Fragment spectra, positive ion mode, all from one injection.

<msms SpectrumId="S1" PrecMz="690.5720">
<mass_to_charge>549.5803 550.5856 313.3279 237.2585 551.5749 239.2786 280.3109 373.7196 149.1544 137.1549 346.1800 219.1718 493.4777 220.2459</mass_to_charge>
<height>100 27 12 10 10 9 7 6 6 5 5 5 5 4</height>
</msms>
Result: Candidate ion formulas, none certain: C42H76NO6+, score 0.11. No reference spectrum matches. Observed at 869 s.

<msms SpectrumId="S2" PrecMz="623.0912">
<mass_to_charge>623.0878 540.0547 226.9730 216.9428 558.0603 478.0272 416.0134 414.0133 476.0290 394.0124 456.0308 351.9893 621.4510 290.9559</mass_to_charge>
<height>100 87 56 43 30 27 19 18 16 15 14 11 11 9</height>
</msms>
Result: Candidate ion formulas, none certain: C18H29N2O18P2+, score 0.09. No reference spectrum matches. Observed at 1211 s.

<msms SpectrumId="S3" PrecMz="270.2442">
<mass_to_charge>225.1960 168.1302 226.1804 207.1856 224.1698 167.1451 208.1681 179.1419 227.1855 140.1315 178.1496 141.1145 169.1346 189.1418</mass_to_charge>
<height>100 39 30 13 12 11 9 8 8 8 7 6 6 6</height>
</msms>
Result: Best ion formula, uncertain: C16H32NO2+. Much of the strong signal is not assigned to this ion. Observed at 813 s.

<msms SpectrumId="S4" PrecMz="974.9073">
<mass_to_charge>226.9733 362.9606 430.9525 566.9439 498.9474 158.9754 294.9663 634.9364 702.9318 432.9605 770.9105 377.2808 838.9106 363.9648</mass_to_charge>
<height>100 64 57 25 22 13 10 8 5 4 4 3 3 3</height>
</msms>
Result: Best ion formula, uncertain: C62H120NO6+. A better scan would help confirm this. Much of the strong signal is not assigned to this ion. Observed at 1218 s.

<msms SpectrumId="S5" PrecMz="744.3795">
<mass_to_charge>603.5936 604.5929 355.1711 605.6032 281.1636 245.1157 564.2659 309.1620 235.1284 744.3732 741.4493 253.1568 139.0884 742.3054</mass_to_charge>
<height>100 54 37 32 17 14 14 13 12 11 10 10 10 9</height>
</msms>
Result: Low-mass fragments fit 139.0884 C7H11N2O+. Formula: undetermined. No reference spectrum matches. Observed at 1142 s.

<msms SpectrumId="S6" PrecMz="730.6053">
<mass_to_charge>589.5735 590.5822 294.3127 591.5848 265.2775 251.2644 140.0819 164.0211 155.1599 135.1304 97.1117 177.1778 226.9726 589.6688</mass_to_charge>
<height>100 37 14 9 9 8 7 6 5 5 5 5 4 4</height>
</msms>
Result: Candidate ion formulas, none certain: C42H85NO6P+, score 0.14. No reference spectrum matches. Observed at 1227 s.

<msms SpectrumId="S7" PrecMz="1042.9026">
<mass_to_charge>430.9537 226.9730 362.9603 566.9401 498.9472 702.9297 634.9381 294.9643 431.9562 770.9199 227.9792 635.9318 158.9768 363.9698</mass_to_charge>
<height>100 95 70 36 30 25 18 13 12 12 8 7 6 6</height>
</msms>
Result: Best ion formula, uncertain: C63H121NNaO8+. Another ion of the same compound would help confirm this. Much of the strong signal is not assigned to this ion. Observed at 1219 s.

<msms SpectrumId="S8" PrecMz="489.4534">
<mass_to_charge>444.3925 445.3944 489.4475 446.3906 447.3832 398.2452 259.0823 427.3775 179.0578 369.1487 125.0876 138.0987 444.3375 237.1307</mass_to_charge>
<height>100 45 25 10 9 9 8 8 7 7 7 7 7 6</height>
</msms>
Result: Losses from the precursor: C2H7N to 444.3925. Formula: undetermined. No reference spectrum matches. Observed at 1109 s.

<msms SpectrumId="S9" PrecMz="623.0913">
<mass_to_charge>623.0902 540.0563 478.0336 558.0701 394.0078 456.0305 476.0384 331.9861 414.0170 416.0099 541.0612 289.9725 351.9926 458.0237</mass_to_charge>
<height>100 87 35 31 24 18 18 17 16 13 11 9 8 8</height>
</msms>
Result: Candidate ion formulas, none certain: C26H23O18+, score 0.25. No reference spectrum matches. Observed at 1236 s.

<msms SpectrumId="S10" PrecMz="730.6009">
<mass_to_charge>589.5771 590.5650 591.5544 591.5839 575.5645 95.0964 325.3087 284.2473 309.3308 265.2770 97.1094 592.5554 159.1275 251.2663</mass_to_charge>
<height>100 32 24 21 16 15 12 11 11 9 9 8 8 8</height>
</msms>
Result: Losses from the precursor: C2H8NO4P to 589.5771. Formula: undetermined. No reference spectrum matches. Observed at 1139 s.

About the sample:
Species named by the depositors: Colostethus panamansis
Mass spectrometer: maXis
Study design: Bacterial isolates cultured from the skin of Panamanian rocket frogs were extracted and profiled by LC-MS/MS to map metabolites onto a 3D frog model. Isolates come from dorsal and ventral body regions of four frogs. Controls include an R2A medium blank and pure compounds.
Sample: extract: ethyl acetate; medium: R2A broth; setting: dorsal skin
Title: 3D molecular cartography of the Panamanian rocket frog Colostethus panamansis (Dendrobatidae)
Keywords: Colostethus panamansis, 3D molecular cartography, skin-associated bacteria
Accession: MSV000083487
